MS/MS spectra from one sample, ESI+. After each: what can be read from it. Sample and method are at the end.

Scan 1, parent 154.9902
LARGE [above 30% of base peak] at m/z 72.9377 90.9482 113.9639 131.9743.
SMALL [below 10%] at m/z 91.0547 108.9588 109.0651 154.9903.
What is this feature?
Likely inorganic or metal-containing ion. Eluted at 383 s.

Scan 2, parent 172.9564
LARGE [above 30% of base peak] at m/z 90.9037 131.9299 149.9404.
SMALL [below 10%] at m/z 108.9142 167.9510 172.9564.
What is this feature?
Likely inorganic or metal-containing ion. Eluted at 387 s.

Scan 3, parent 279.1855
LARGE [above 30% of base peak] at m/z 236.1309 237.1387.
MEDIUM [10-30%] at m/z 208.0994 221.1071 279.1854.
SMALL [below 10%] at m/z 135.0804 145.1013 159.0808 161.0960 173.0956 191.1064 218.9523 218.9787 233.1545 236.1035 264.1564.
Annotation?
Ion C19H23N2+, likely [M+H]+ of C19H22N2; structure open. Eluted at 387 s.
Structure candidates for C19H22N2 [M+H]+, most likely first: CCN(c1ccc(-c2cc3ccccc3[nH]2)cc1)C(C)C (in silico): 10%; something else: 90%
Peak formulas, by exact mass: 208.0994 = C14H12N2+•; 221.1071 = C15H13N2+ (C4H10 lost); 236.1309 = C16H16N2+•; 237.1387 = C16H17N2+ (C3H6 lost); 279.1854 = C19H23N2+ (precursor)

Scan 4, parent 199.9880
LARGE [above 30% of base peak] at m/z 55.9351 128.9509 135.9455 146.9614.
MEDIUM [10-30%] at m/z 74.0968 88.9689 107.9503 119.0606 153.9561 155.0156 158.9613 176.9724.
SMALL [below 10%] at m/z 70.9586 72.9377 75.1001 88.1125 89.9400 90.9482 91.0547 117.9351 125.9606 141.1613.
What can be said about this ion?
Likely inorganic or metal-containing ion. Eluted at 387 s.

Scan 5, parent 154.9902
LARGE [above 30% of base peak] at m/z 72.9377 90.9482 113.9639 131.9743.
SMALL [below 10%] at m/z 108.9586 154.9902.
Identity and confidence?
Likely inorganic or metal-containing ion. Eluted at 389 s.

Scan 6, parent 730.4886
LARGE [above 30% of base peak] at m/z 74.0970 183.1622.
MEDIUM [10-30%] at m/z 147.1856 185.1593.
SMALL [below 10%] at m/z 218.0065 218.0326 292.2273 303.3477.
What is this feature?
Small ions: 74.0970 C4H12N+. Formula candidates: C42H68NO9+, score 0.47. Eluted at 390 s.

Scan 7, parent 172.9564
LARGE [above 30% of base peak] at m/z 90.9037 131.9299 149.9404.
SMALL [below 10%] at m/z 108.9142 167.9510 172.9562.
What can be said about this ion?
Likely inorganic or metal-containing ion. Eluted at 392 s.

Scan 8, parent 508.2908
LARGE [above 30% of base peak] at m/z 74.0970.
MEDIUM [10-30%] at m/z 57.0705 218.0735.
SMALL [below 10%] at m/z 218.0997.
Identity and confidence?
Tentatively CCCC(=O)OC(Cc1ccc(OC(=O)C(C)CC)c(OC(=O)C(C)CC)c1)(NC(C)CC)C(=O)O or a related isomer (C27H41NO8, [M+H]+). Eluted at 392 s.
Structure candidates for C27H41NO8 [M+H]+, most likely first: CCCCCC(=O)OC(Cc1ccc(OC(=O)C(C)C)c(OC(=O)C(C)C)c1)(NC(C)CC)C(=O)O: 10%; CCCC(=O)OC(Cc1ccc(OC(=O)C(C)CC)c(OC(=O)C(C)CC)c1)(NC(C)CC)C(=O)O: 5%; CCC(C)NC(Cc1ccc(OC(=O)C(C)C)c(OC(=O)C(C)C)c1)(OC(=O)CC(C)(C)C)C(=O)O: 5%; CCCC(=O)OC(Cc1ccc(OC(=O)CC(C)C)c(OC(=O)CC(C)C)c1)(NC(C)CC)C(=O)O: 3%; CCC(C)NC(Cc1ccc(OC(=O)C(C)C)c(OC(=O)C(C)C)c1)(OC(=O)C(C)C(C)C)C(=O)O: 3%; something else: 74%
Peak formulas, by exact mass: 57.0705 = C4H9+; 74.0970 = C4H12N+; 218.0735 = C16H10O+•

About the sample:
Source given for the study: environmental samples
Mass spectrometer: Q Exactive
Preparation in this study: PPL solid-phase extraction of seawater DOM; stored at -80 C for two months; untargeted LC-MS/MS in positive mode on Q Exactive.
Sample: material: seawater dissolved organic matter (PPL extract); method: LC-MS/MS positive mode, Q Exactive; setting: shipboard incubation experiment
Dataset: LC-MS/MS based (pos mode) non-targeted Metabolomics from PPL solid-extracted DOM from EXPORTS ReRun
